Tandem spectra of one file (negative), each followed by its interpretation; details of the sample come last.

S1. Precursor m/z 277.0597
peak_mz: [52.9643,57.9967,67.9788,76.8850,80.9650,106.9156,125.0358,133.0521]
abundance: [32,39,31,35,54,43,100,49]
Best ion formula, uncertain: C10H14ClN2O5-. This scan alone may not settle the call. Some main peaks are unassigned, so the spectrum may be mixed. RT 544 s.

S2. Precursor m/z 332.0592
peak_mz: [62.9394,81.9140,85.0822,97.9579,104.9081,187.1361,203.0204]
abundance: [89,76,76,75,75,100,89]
Best ion formula, uncertain: C11H15ClN5O3S-. This scan alone may not settle the call. Some main peaks are unassigned, so the spectrum may be mixed. RT 512 s.

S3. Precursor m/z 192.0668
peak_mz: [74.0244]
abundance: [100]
annotation: ["C2H4NO2- glycinate"]
[M-H]- of C10H11NO3, probably Phenylacetylglycine, O=C(O)CNC(=O)Cc1ccccc1. This scan alone may not settle the call. (p = 0.73). RT 541 s.
Structure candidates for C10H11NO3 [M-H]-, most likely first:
  Phenylacetylglycine, O=C(O)CNC(=O)Cc1ccccc1 (0.73)
  not listed (0.27)

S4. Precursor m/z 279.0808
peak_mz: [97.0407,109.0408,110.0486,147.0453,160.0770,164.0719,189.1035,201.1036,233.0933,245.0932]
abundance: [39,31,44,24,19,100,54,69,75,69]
annotation: ["C4H5N2O- loss of C9H10O2S","C5H5N2O- loss of C8H10O2S","C5H6N2O-•","C9H7O2- loss of C4H8N2OS","C10H10NO- loss of C3H5NO2S","C9H10NO2- loss of C4H5NOS","C11H13N2O- loss of C2H2O2S","C12H13N2O- loss of CH2O2S","C12H13N2O3- loss of CH2S","C13H13N2O3- loss of H2S"]
[M-H]- of C13H16N2O3S; a weak lead is 3-phenyl-2-(1,3-thiazolidine-4-carbonylamino)propanoic acid, O=C(O)C(Cc1ccccc1)NC(=O)C1CSCN1 or something close to it. Likely class: Carboxylic acids and derivatives. (p = 0.61). RT 574 s.
Structure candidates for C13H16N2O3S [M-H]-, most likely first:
  3-phenyl-2-(1,3-thiazolidine-4-carbonylamino)propanoic acid, O=C(O)C(Cc1ccccc1)NC(=O)C1CSCN1 (0.61)
  not listed (0.39)

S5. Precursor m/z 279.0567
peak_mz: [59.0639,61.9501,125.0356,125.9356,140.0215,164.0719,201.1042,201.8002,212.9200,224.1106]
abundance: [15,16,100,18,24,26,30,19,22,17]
Ion formula C10H14ClN2O5-; adduct and structure open. The selected precursor is its M+2 isotope peak. RT 554 s.

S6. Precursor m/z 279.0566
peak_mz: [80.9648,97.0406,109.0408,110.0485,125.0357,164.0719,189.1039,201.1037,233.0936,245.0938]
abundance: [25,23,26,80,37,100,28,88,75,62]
Best ion formula, uncertain: C10H14ClN2O5-. The selected precursor is its M+2 isotope peak. RT 565 s.

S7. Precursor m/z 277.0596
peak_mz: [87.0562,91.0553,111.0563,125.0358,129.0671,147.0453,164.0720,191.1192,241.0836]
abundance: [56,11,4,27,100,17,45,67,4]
annotation: ["C3H7N2O- loss of C7H7ClO4","C7H7- loss of C3H7ClN2O5","C5H7N2O- loss of C5H7ClO4","C5H5N2O2- loss of C5H9ClO3","C5H9N2O2- loss of C5H5ClO3","C9H7O2- loss of CH7ClN2O3","C9H10NO2- loss of CH4ClNO3",null,"C10H13N2O5- loss of HCl"]
[M+Cl]- of C10H14N2O5, probably Thymidine, Cc1cn(C2CC(O)C(CO)O2)c(=O)[nH]c1=O. (p = 0.86). RT 566 s.
Structure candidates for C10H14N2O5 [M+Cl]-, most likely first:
  Thymidine, Cc1cn(C2CC(O)C(CO)O2)c(=O)[nH]c1=O (0.86)
  not listed (0.14)

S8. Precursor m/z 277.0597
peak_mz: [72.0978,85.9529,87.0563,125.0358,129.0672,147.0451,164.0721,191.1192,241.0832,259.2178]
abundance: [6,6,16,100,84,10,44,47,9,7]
annotation: [null,null,"C3H7N2O- loss of C7H7ClO4","C5H5N2O2- loss of C5H9ClO3","C5H9N2O2- loss of C5H5ClO3","C9H7O2- loss of CH7ClN2O3","C9H10NO2- loss of CH4ClNO3",null,"C10H13N2O5- loss of HCl",null]
[M+Cl]- of C10H14N2O5, probably Thymidine, Cc1cn(C2CC(O)C(CO)O2)c(=O)[nH]c1=O. (p = 0.85). RT 558 s.
Structure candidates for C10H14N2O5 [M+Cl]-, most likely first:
  Thymidine, Cc1cn(C2CC(O)C(CO)O2)c(=O)[nH]c1=O (0.85)
  not listed (0.15)

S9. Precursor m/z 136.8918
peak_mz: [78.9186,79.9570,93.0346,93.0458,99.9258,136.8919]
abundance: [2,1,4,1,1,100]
Reads as inorganic or metal-containing ion. This scan alone may not settle the call. (p = 0.78). RT 577 s.

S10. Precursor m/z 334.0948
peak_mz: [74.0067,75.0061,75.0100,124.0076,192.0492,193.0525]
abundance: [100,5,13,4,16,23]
[M-H]- of C16H18N2O4S; probably Penicillin G, CC1(C)SC2C(NC(=O)Cc3ccccc3)C(=O)N2C1C(=O)O or a near isomer. Likely class: Peptidomimetics. The selected precursor is its M+1 isotope peak. (p = 0.84). RT 552 s.

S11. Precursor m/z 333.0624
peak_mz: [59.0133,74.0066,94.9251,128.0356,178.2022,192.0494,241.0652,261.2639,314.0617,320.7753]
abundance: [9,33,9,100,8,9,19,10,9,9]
[M+Cl]- of C11H15N5O3S; best candidate, uncertain: 5'-methylthioadenosine, CSCC1OC(n2cnc3c(N)ncnc32)C(O)C1O. The selected precursor is its M+1 isotope peak. (p = 0.57) The spectrum may be mixed. RT 520 s.

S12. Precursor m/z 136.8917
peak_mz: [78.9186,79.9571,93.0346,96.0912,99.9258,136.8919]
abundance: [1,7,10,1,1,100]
Reads as inorganic or metal-containing ion. (p = 0.80) The spectrum may be mixed. RT 493 s.

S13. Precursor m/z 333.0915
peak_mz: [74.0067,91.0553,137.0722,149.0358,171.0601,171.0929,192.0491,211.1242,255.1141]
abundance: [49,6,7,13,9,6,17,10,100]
annotation: ["C2H4NS-","C7H7-","C7H9N2O- loss of C9H8O3S","C7H5N2O2- loss of C9H12O2S","C7H11N2OS- loss of C9H6O3","C11H11N2- loss of C5H6O4S","C10H10NOS- loss of C6H7NO3","C14H15N2- loss of C2H2O4S","C15H15N2O2- loss of CH2O2S"]
[M-H]- of C16H18N2O4S; probably Penicillin G, CC1(C)SC2C(NC(=O)Cc3ccccc3)C(=O)N2C1C(=O)O or a near isomer. Likely class: Peptidomimetics. (p = 0.89). RT 571 s.
Structure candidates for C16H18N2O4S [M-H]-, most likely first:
  Penicillin G, CC1(C)SC2C(NC(=O)Cc3ccccc3)C(=O)N2C1C(=O)O (0.39)
  benzylpenicillenic acid, CC(C)(S)C(NC=C1N=C(Cc2ccccc2)OC1=O)C(=O)O (0.09)
  CC1(C)CN2C(=O)C(NC(=O)C(C(=O)O)c3ccccc3)C2S1 (0.04)
  CC1(C)SC2C(N)C(=O)N2C1(C(=O)O)C(=O)Cc1ccccc1 (0.03)
  not listed (0.45)

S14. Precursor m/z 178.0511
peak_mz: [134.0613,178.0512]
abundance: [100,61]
annotation: ["C8H8NO- loss of CO2","C9H8NO3- precursor"]
[M-H]- of C9H9NO3, probably Hippuric acid, O=C(O)CNC(=O)c1ccccc1. This scan alone may not settle the call. (p = 0.87). RT 566 s.
Structure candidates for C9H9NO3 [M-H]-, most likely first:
  Hippuric acid, O=C(O)CNC(=O)c1ccccc1 (0.87)
  not listed (0.13)

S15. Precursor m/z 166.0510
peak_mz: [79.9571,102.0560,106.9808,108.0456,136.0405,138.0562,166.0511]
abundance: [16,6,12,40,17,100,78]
annotation: [null,null,null,"C6H6NO- loss of C2H2O2","C7H6NO2- loss of CH2O","C7H8NO2- loss of CO","C8H8NO3- precursor"]
[M-H]- of C8H9NO3; best candidate, uncertain: Pyridoxal, Cc1ncc(CO)c(C=O)c1O. Likely class: Pyridines and derivatives. (p = 0.66). RT 505 s.
Structure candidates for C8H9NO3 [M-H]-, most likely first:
  Pyridoxal, Cc1ncc(CO)c(C=O)c1O (0.66)
  6-methyl-1,3-dihydrofuro[3,4-c]pyridine-3,7-diol, Cc1ncc2c(c1O)COC2O (0.07)
  3-hydroxy-5-(hydroxymethyl)-4-methylpyridine-2-carbaldehyde, Cc1c(CO)cnc(C=O)c1O (0.04)
  not listed (0.23)

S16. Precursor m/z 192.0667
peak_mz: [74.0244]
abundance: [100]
annotation: ["C2H4NO2- loss of C8H6O"]
[M-H]- of C10H11NO3; probably Phenylacetylglycine, O=C(O)CNC(=O)Cc1ccccc1 or a near isomer. (p = 0.74). RT 534 s.
Structure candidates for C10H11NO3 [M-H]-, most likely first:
  Phenylacetylglycine, O=C(O)CNC(=O)Cc1ccccc1 (0.40)
  not listed (0.60)

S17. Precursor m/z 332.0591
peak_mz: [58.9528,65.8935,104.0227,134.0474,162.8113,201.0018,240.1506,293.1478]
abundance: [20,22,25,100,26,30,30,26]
annotation: [null,null,null,"C5H4N5- loss of C6H11ClO3S",null,"C8H8ClNOS-•",null,null]
[M+Cl]- of C11H15N5O3S; best candidate, uncertain: 5'-methylthioadenosine, CSCC1OC(n2cnc3c(N)ncnc32)C(O)C1O. (p = 0.64). RT 519 s.
Structure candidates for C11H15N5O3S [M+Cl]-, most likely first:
  5'-methylthioadenosine, CSCC1OC(n2cnc3c(N)ncnc32)C(O)C1O (0.64)
  not listed (0.36)

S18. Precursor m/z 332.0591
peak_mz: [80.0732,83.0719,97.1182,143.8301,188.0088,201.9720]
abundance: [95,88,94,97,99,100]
Best ion formula, uncertain: C11H15ClN5O3S-. This scan alone may not settle the call. RT 549 s.

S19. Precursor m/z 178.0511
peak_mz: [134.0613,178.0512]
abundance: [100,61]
annotation: ["C8H8NO- loss of CO2","C9H8NO3- precursor"]
[M-H]- of C9H9NO3; a weak lead is Hippuric acid, O=C(O)CNC(=O)c1ccccc1 or something close to it. (p = 0.69). RT 581 s.
Structure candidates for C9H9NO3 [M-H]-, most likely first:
  Hippuric acid, O=C(O)CNC(=O)c1ccccc1 (0.35)
  not listed (0.65)

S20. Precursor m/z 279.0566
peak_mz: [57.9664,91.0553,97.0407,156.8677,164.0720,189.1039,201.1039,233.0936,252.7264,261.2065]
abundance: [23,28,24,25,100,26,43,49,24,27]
Ion formula C10H14ClN2O5-; adduct and structure open. The selected precursor is its M+2 isotope peak. RT 547 s.

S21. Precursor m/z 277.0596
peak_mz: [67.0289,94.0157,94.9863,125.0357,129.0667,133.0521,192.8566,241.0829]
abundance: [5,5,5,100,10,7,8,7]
annotation: [null,null,null,"C5H5N2O2- loss of C5H9ClO3","C5H9N2O2- loss of C5H5ClO3",null,null,"C10H13N2O5- loss of HCl"]
[M+Cl]- of C10H14N2O5, probably Thymidine, Cc1cn(C2CC(O)C(CO)O2)c(=O)[nH]c1=O. (p = 0.82). RT 551 s.
Structure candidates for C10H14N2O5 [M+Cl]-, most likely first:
  Thymidine, Cc1cn(C2CC(O)C(CO)O2)c(=O)[nH]c1=O (0.82)
  Cc1cn(C2OCC(O)C2CO)c(=O)nc1O (0.04)
  not listed (0.14)

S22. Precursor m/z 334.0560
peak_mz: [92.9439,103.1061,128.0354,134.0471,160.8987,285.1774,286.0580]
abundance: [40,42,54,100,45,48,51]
[M+Cl]- of C11H15N5O3S; best candidate, uncertain: 5'-methylthioadenosine, CSCC1OC(n2cnc3c(N)ncnc32)C(O)C1O. The selected precursor is its M+2 isotope peak. (p = 0.58). RT 522 s.

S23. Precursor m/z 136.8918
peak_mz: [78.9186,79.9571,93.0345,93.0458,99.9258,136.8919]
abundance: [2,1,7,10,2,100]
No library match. No formula scored well. The spectrum may be mixed. RT 567 s.

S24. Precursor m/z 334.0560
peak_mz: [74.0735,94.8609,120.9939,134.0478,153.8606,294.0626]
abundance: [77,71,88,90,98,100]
Best ion formula, uncertain: C11H15ClN5O3S-. The selected precursor is its M+2 isotope peak. RT 515 s.

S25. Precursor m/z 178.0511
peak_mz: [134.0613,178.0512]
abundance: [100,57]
annotation: ["C8H8NO- loss of CO2","C9H8NO3- precursor"]
[M-H]- of C9H9NO3, probably Hippuric acid, O=C(O)CNC(=O)c1ccccc1. This scan alone may not settle the call. (p = 0.87). RT 559 s.
Structure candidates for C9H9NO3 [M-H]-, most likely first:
  Hippuric acid, O=C(O)CNC(=O)c1ccccc1 (0.87)
  not listed (0.13)

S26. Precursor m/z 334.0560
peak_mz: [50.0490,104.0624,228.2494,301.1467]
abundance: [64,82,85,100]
Best ion formula, uncertain: C11H15ClN5O3S-. The selected precursor is its M+2 isotope peak. RT 529 s.

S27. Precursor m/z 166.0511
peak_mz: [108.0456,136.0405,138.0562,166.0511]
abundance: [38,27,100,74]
annotation: ["C6H6NO- loss of C2H2O2","C7H6NO2- loss of CH2O","C7H8NO2- loss of CO","C8H8NO3- precursor"]
[M-H]- of C8H9NO3; best candidate, uncertain: Pyridoxal, Cc1ncc(CO)c(C=O)c1O. Likely class: Pyridines and derivatives. (p = 0.67). RT 527 s.
Structure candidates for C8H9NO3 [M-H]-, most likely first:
  Pyridoxal, Cc1ncc(CO)c(C=O)c1O (0.67)
  6-methyl-1,3-dihydrofuro[3,4-c]pyridine-3,7-diol, Cc1ncc2c(c1O)COC2O (0.07)
  3-hydroxy-5-(hydroxymethyl)-4-methylpyridine-2-carbaldehyde, Cc1c(CO)cnc(C=O)c1O (0.04)
  not listed (0.22)

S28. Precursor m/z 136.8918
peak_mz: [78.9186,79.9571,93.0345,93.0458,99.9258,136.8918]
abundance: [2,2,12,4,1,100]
Reads as inorganic or metal-containing ion. This scan alone may not settle the call. (p = 0.78). RT 545 s.

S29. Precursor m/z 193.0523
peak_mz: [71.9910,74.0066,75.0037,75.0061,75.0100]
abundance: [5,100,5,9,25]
Likely formula C10H11NOS ([M-H]-, ion C10H10NOS-). Likely class: Benzene and substituted derivatives. The selected precursor is its M+1 isotope peak. (p = 0.90). RT 555 s.

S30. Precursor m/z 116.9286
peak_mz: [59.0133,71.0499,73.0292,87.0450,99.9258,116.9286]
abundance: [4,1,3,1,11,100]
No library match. No formula scored well. RT 548 s.

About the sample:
Organism or sample type: Mus musculus
MS platform: Thermo Exactive Plus Orbitrap
Study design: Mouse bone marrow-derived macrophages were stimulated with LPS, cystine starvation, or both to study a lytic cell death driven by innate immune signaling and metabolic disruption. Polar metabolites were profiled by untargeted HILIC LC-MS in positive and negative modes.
This injection: time: 9 h; method: HILIC, negative mode; material: bone marrow-derived macrophages; genotype: wild type; treatment: cystine starvation
Title: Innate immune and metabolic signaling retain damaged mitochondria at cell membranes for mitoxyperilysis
